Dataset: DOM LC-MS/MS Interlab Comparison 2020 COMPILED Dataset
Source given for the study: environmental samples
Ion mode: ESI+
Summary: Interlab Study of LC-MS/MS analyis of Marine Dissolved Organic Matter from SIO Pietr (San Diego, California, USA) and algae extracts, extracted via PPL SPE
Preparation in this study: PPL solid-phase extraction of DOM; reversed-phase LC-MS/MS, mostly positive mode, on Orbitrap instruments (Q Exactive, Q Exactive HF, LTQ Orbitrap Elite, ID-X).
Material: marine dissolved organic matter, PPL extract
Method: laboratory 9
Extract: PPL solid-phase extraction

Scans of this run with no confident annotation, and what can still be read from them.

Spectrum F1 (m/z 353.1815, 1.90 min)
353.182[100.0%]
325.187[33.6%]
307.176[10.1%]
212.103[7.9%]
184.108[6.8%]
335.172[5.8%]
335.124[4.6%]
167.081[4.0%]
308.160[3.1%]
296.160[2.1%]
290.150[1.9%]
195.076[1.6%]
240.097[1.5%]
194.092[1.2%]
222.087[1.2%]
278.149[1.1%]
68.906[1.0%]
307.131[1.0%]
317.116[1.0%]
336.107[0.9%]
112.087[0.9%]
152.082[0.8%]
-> Composition C16H25N4O5+; not identified further.

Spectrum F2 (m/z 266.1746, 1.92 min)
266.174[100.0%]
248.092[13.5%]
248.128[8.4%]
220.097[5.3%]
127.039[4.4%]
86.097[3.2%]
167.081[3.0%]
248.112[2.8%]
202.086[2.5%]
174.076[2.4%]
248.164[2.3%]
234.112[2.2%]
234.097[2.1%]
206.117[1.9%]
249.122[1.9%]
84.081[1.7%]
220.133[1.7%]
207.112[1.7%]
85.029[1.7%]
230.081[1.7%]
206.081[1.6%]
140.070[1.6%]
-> Ion formula probably C15H24NO3+. A better scan would help confirm this.

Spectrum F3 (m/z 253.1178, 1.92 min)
253.117[100.0%] C12H17N2O4+ (precursor)
166.086[42.1%] C9H12NO2+ (C3H5NO2 lost)
60.045[22.0%] C2H6NO+
120.081[21.2%] C8H10N+
235.107[15.7%]
207.112[15.2%]
235.071[7.6%]
221.091[6.7%]
124.076[5.8%] C7H10NO+
235.143[5.4%]
236.092[5.3%] C12H14NO4+ (NH3 lost)
208.097[5.3%] C11H14NO3+ (CH3NO lost)
193.097[4.9%] C10H13N2O2+ (C2H4O2 lost)
180.102[3.4%] C10H14NO2+ (C2H3NO2 lost)
86.097[3.4%] C5H12N+
162.091[3.3%] C10H12NO+ (C2H5NO3 lost)
207.101[3.1%]
225.123[3.0%]
235.096[2.9%]
147.080[2.8%] C10H11O+
179.070[2.7%] C10H11O3+ (C2H6N2O lost)
193.085[2.7%] C11H13O3+ (CH4N2O lost)
-> [M+H]+ of C12H16N2O4; a weak lead is Ser-phe, NC(CO)C(=O)NC(Cc1ccccc1)C(=O)O or something close to it. Class: Carboxylic acids and derivatives. (p = 0.62).
Ranked candidates for C12H16N2O4 [M+H]+: Ser-phe, NC(CO)C(=O)NC(Cc1ccccc1)C(=O)O 0.62; not listed 0.38

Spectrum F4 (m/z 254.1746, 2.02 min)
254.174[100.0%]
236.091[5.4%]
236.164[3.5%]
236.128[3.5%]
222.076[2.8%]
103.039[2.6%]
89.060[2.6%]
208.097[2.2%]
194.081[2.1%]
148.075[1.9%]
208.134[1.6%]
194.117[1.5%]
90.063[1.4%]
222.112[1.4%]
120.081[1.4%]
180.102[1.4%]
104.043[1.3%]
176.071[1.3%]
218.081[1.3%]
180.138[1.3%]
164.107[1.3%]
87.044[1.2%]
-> Ion formula probably C14H24NO3+. A better scan would help confirm this.

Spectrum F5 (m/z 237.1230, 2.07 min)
237.123[100.0%] C12H17N2O3+ (precursor)
166.086[83.0%] C9H12NO2+ (C3H5NO lost)
120.081[48.4%] C8H10N+
219.112[18.6%]
205.097[12.1%] C11H13N2O2+ (CH4O lost)
86.097[11.8%] C5H12N+
213.922[10.7%]
191.117[10.5%] C11H15N2O+ (CH2O2 lost)
219.149[7.2%]
193.097[5.7%] C10H13N2O2+ (C2H4O lost)
219.076[5.2%]
191.070[4.9%] C11H11O3+ (CH6N2 lost)
177.091[4.6%] C11H13O2+ (CH4N2O lost)
177.102[4.4%] C10H13N2O+ (C2H4O2 lost)
220.096[4.1%]
179.082[4.1%] C9H11N2O2+ (C3H6O lost)
219.101[4.0%]
149.060[3.5%] C9H9O2+ (C3H8N2O lost)
191.106[3.5%]
72.081[3.1%]
192.102[3.1%]
84.081[2.9%]
-> [M+H]+ of C12H16N2O3; a weak lead is Ala-phe, CC(N)C(=O)NC(Cc1ccccc1)C(=O)O or something close to it. (p = 0.53)

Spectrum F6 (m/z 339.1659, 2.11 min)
339.168[100.0%] C15H23N4O5+ (precursor)
226.082[46.9%] C9H12N3O4+
277.166[11.3%] C14H21N4O2+ (CH2O3 lost)
267.181[8.3%] C13H23N4O2+ (C2O3 lost)
321.111[4.5%]
321.143[4.3%]
209.056[4.2%] C9H9N2O4+
321.156[4.1%] C15H21N4O4+ (H2O lost)
153.066[3.9%] C7H9N2O2+
249.171[3.5%] C13H21N4O+ (C2H2O4 lost)
307.129[3.4%]
154.097[3.2%] C7H12N3O+
293.115[3.0%] C14H17N2O5+ (CH6N2 lost)
236.066[2.8%] C10H10N3O4+
250.155[2.2%] C13H20N3O2+ (C2H3NO3 lost)
293.161[1.8%]
295.177[1.8%]
275.090[1.8%]
164.082[1.8%]
182.092[1.7%]
322.128[1.7%]
137.071[1.6%]
-> Ion formula probably C15H23N4O5+. (p = 0.81)

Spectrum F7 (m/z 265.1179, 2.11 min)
265.118[100.0%] C13H17N2O4+ (precursor)
247.107[54.8%] C13H15N2O3+ (H2O lost)
229.097[28.0%] C13H13N2O2+ (2 H2O lost)
247.143[5.7%]
219.113[4.8%] C12H15N2O2+ (CH2O2 lost)
221.128[4.2%] C12H17N2O2+ (CO2 lost)
233.128[2.8%]
248.091[2.8%] C13H14NO4+ (NH3 lost)
233.091[2.7%]
248.128[2.3%]
205.097[2.1%]
86.097[2.0%]
177.091[1.9%]
72.082[1.9%]
219.101[1.8%]
203.118[1.7%]
220.097[1.6%]
201.102[1.4%]
205.086[1.3%]
70.066[1.2%]
237.122[1.2%]
247.071[1.2%]
-> C13H17N2O4+; most likely C13H16N2O4 as [M+H]+. No structure assigned. (p = 0.71)

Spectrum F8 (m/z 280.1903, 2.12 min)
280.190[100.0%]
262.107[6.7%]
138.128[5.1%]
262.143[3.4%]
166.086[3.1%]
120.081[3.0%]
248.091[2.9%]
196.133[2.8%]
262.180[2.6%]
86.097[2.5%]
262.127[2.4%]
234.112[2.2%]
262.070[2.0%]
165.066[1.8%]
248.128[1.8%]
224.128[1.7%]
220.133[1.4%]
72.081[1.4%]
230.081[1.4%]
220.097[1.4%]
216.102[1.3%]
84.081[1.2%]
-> C16H26NO3+; most likely C16H25NO3 as [M+H]+. No structure assigned.

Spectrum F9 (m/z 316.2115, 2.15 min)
316.211[100.0%] C16H30NO5+ (precursor)
216.123[69.0%] C10H18NO4+
176.092[19.3%] C7H14NO4+
159.065[14.3%] C7H11O4+
86.097[5.5%] C5H12N+
85.065[4.4%] C5H9O+
102.092[3.7%] C5H12NO+
84.081[3.6%] C5H10N+
123.117[3.5%] C9H15+
115.039[3.2%] C5H7O3+
99.044[2.5%]
144.065[2.2%]
242.138[2.1%]
57.071[1.9%]
68.938[1.7%]
298.130[1.6%]
199.180[1.6%]
298.202[1.4%]
184.169[1.4%]
-> Tentatively COC(=O)CCC(=O)OCCN1C(C)(C)CC(O)CC1(C)C (C16H29NO5, [M+H]+). (p = 0.64).
Ranked candidates for C16H29NO5 [M+H]+: COC(=O)CCC(=O)OCCN1C(C)(C)CC(O)CC1(C)C 0.64; C=C(CC(=O)OC)OOCCN1C(C)(C)CC(O)CC1(C)C 0.06; COC(=O)CCC(=O)OCCN1C(C)(C)CCC(O)C1(C)C 0.03; not listed 0.27

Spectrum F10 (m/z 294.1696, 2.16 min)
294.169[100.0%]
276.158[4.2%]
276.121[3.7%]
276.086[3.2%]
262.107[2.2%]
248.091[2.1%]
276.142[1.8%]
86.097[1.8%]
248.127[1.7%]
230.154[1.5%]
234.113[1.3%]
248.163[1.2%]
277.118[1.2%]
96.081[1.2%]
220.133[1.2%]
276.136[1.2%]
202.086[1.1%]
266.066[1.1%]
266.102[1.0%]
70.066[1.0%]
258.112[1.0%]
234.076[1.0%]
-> Ion formula probably C16H24NO4+.

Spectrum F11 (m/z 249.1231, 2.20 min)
249.123[100.0%] C13H17N2O3+ (precursor)
231.113[89.2%] C13H15N2O2+ (H2O lost)
232.097[6.1%] C13H14NO3+ (NH3 lost)
203.118[5.2%] C12H15N2O+ (CH2O2 lost)
216.089[3.7%]
217.097[3.7%] C12H13N2O2+ (CH4O lost)
203.070[2.9%]
203.107[2.8%]
231.076[2.8%]
204.102[2.7%]
231.137[2.4%]
231.149[2.4%]
189.091[2.4%]
214.086[2.3%]
158.096[2.2%]
191.107[2.0%]
175.075[2.0%]
189.102[1.9%]
-> C13H17N2O3+; most likely C13H16N2O3 as [M+H]+. No structure assigned. (p = 0.74)

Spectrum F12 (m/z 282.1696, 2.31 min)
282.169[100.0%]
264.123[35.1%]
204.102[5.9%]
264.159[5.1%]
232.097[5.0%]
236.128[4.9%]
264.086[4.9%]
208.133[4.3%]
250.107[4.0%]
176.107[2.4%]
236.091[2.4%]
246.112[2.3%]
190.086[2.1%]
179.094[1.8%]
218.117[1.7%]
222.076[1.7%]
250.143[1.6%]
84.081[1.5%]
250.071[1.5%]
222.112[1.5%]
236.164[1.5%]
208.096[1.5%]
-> C15H24NO4+; most likely C15H23NO4 as [M+H]+. No structure assigned.

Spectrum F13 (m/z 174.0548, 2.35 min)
146.060[100.0%] C9H8NO+ (CO lost)
174.055[90.1%] C10H8NO2+ (precursor)
139.075[29.6%]
157.086[24.0%]
111.081[12.1%]
93.070[10.8%]
97.065[9.5%]
79.055[2.7%]
121.065[2.6%]
-> [M+H]+ of C10H7NO2; a weak lead is 2-quinolinecarboxylic acid, O=C(O)c1ccc2ccccc2n1 or something close to it. (p = 0.51).
Ranked candidates for C10H7NO2 [M+H]+: 2-quinolinecarboxylic acid, O=C(O)c1ccc2ccccc2n1 0.31; not listed 0.69

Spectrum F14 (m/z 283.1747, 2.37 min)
89.060[100.0%] C4H9O2+ from *CCOCCO
133.086[44.6%] C6H13O3+ from *CCOCCOCCO
283.175[33.3%] C12H27O7+ (precursor)
265.118[17.9%]
265.153[9.4%]
177.112[8.3%] C8H17O4+ from *CCOCCOCCOCCO
266.102[7.8%]
237.123[7.0%]
219.101[6.1%]
247.096[5.2%]
220.097[5.0%]
177.091[5.0%]
238.108[5.0%]
251.101[5.0%]
223.107[4.8%]
191.070[4.6%]
84.081[4.4%]
149.096[4.3%] C10H13O+
86.097[4.3%]
205.086[4.2%]
237.112[4.0%]
265.106[4.0%]
-> Likely Hexaethylene glycol, OCCOCCOCCOCCOCCOCCO (C12H26O7, [M+H]+). Class: Organooxygen compounds. A better scan would help confirm this. (p = 0.82).
Ranked candidates for C12H26O7 [M+H]+: Hexaethylene glycol, OCCOCCOCCOCCOCCOCCO 0.82; not listed 0.18

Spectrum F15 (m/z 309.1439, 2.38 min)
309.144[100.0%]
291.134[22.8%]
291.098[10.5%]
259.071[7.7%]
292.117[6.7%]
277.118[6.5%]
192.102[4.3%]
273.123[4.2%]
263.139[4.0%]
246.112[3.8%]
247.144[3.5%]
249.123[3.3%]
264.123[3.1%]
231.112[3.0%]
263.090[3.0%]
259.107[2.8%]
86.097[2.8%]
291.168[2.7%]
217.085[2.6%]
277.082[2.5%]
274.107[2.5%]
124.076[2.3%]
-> Composition C15H21N2O5+; not identified further.

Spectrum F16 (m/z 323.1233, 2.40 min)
323.124[100.0%] C15H19N2O6+ (precursor)
305.113[26.7%] C15H17N2O5+ (H2O lost)
305.150[20.9%]
277.119[11.6%] C14H17N2O4+ (CH2O2 lost)
291.098[10.4%] C14H15N2O5+ (CH4O lost)
273.087[8.1%] C14H13N2O4+ (CH6O2 lost)
291.134[7.6%]
306.097[5.2%]
263.103[5.1%] C13H15N2O4+ (C2H4O2 lost)
231.101[4.9%] C14H15O3+ (CH4N2O3 lost)
259.096[4.3%]
261.124[4.2%] C14H17N2O3+ (CH2O3 lost)
273.123[4.1%]
206.117[4.0%] C12H16NO2+
234.112[3.9%] C13H16NO3+ (C2H3NO3 lost)
86.097[3.9%] C5H12N+
173.096[3.9%] C12H13O+
287.104[3.7%] C15H15N2O4+ (2 H2O lost)
260.091[3.7%]
259.106[3.7%] C11H17NO6+•
279.133[3.6%]
245.092[3.6%] C13H13N2O3+ (C2H6O3 lost)
-> Ion formula probably C15H19N2O6+. (p = 0.88)

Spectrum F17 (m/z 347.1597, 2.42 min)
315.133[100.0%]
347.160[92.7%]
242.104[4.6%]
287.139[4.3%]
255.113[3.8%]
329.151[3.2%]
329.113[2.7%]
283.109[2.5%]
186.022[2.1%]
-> Composition C18H23N2O5+; not identified further.

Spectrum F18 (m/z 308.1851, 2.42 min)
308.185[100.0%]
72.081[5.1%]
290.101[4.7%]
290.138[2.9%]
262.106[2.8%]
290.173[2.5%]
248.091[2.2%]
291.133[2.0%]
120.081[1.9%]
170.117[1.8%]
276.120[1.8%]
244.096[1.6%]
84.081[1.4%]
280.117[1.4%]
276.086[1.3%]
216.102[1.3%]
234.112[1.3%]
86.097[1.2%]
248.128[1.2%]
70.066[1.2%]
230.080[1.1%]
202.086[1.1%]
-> Ion formula probably C17H26NO4+. A better scan would help confirm this.

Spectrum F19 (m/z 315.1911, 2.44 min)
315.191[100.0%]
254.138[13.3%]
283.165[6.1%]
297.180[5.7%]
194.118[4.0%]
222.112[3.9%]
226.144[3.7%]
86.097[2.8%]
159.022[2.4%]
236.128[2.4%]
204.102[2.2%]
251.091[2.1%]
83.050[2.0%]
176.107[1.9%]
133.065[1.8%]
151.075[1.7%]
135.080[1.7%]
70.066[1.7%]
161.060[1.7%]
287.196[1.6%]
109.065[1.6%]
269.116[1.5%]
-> Losses from the precursor: CO to 287.196, CH4O to 283.165. By mass alone: 135.080 C9H11O+, 133.065 C9H9O+, 109.065 C7H9O+, 86.097 C5H12N+, 83.050 C5H7O+. Often a marker: 86.097 (leucine or isoleucine immonium); isomers are possible. No formula scored well. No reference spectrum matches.

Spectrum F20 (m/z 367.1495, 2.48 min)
367.150[100.0%] C17H23N2O7+ (precursor)
349.141[37.8%] C17H21N2O6+ (H2O lost)
335.124[14.9%] C16H19N2O6+ (CH4O lost)
349.103[11.2%]
317.114[10.0%] C16H17N2O5+ (CH6O2 lost)
321.093[9.8%]
303.120[8.3%] C12H19N2O7+ (C5H4 lost)
303.083[8.2%]
349.173[8.0%]
321.145[7.5%] C16H21N2O5+ (CH2O2 lost)
89.060[7.5%] C4H9O2+
201.091[7.1%] C13H13O2+
257.117[6.8%]
307.130[6.8%] C15H19N2O5+ (C2H4O2 lost)
285.111[6.7%]
243.102[6.7%] C15H15O3+
289.120[6.4%] C15H17N2O4+ (C2H6O3 lost)
305.150[6.1%] C16H21N2O4+ (CH2O3 lost)
275.091[6.0%]
215.107[6.0%] C14H15O2+
187.076[5.9%] C12H11O2+
247.096[5.9%] C14H15O4+
-> C17H23N2O7+; most likely C17H22N2O7 as [M+H]+. No structure assigned. A better scan would help confirm this. (p = 0.79)

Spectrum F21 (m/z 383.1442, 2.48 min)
383.145[100.0%] C17H23N2O8+ (precursor)
365.138[54.5%]
351.119[27.5%] C16H19N2O7+ (CH4O lost)
366.117[20.4%]
319.117[20.1%]
365.172[19.3%]
337.140[18.2%] C16H21N2O6+ (CH2O2 lost)
273.112[18.0%] C16H17O4+
347.112[16.0%]
365.083[15.2%]
231.102[15.1%] C14H15O3+
323.125[15.0%] C15H19N2O6+ (C2H4O2 lost)
245.081[14.4%] C14H13O4+
301.106[14.0%]
321.146[13.9%]
319.080[13.6%]
305.113[12.9%] C15H17N2O5+ (C2H6O3 lost)
201.091[12.5%] C13H13O2+
187.075[12.3%] C12H11O2+
203.070[12.2%] C12H11O3+
337.091[12.1%]
320.112[11.9%]
-> C17H23N2O8+; most likely C17H22N2O8 as [M+H]+. No structure assigned. A better scan would help confirm this. (p = 0.87)

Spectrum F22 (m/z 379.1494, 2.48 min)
379.150[100.0%] C18H23N2O7+ (precursor)
361.141[27.1%]
347.123[15.6%] C17H19N2O6+ (CH4O lost)
361.102[9.4%]
361.176[7.8%]
315.120[7.6%] C13H19N2O7+ (C5H4 lost)
287.090[7.2%]
319.130[6.3%] C16H19N2O5+ (C2H4O2 lost)
315.084[6.1%]
333.097[6.1%] C17H17O7+ (CH6N2 lost)
301.120[5.8%]
329.114[5.8%] C17H17N2O5+ (CH6O2 lost)
213.091[5.2%] C14H13O2+
95.086[5.1%] C7H11+
201.091[4.9%] C13H13O2+
107.086[4.8%] C8H11+
259.096[4.8%] C15H15O4+
333.146[4.6%] C17H21N2O5+ (CH2O2 lost)
241.086[4.5%] C15H13O3+
297.111[4.5%]
269.080[4.4%] C16H13O4+
333.132[4.3%]
-> Ion formula probably C18H23N2O7+. This spectrum alone may not be enough to confirm it. (p = 0.65)
